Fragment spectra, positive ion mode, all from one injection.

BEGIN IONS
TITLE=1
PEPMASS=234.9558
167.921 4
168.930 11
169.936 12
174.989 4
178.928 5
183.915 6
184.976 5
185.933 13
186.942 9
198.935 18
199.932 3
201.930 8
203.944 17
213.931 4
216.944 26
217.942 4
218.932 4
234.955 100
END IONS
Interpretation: Reads as inorganic or metal-containing ion. Observed at 0.0 min.

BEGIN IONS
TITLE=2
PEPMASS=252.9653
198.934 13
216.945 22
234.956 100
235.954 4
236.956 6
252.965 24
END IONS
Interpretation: Reads as inorganic or metal-containing ion. Observed at 0.1 min.

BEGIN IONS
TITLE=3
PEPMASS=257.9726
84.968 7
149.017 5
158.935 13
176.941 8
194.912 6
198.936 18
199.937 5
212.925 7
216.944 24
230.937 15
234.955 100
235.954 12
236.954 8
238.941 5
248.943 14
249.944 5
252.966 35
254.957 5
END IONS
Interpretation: Reads as inorganic or metal-containing ion. Observed at 0.1 min.

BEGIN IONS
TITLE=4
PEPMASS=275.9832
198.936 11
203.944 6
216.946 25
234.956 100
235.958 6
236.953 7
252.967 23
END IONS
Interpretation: Reads as inorganic or metal-containing ion. Observed at 0.1 min.

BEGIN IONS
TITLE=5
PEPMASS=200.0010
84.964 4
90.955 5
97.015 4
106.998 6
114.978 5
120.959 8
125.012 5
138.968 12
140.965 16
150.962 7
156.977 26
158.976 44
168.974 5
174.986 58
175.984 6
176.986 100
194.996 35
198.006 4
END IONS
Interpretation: Reads as inorganic or metal-containing ion. Observed at 0.2 min.

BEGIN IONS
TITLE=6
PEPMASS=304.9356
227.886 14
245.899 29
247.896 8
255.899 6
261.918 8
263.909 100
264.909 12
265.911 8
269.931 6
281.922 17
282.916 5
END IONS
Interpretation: Reads as inorganic or metal-containing ion. Observed at 0.2 min.

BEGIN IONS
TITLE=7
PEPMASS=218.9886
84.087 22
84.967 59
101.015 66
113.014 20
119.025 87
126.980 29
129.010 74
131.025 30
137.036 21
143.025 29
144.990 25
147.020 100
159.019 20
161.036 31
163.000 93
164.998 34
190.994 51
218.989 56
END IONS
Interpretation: Losses from the precursor: CO to 190.994. No formula scored well. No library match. Observed at 0.3 min.

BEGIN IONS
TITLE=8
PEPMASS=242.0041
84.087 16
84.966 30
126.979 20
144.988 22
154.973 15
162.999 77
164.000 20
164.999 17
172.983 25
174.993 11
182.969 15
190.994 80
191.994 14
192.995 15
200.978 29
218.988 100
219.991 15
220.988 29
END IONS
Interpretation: Reads as inorganic or metal-containing ion. Observed at 0.3 min.

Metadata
Organism: Mus musculus
Acquired on: impact
Study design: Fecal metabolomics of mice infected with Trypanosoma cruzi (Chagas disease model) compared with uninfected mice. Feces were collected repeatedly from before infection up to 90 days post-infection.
Sample: infection phase: post; material: feces; method: LC-MS C18 positive ESI, maXis Impact; health: healthy; extract: 50% methanol; treatment: uninfected control; time: day 10 post-infection; latitude and longitude as deposited: 32.84 N, 117.26 W
Keywords: Chagas, fecal, Trypanosoma cruzi
